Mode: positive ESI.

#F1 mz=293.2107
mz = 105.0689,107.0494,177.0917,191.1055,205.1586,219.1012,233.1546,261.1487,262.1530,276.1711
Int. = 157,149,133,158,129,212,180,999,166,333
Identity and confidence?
The ion is C18H29O3+. A better scan would help confirm this. Some main peaks are unassigned, so the spectrum may be mixed. Elutes at 5.1 min.

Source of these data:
Species: Atta texana
Mass spectrometer: maXis
Study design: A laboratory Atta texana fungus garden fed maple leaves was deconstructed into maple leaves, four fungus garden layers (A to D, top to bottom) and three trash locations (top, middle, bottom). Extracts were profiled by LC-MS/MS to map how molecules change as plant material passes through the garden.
Material: fungus garden
Setting: fungus garden layer A
Extract: dichloromethane-methanol (2:1)
Method: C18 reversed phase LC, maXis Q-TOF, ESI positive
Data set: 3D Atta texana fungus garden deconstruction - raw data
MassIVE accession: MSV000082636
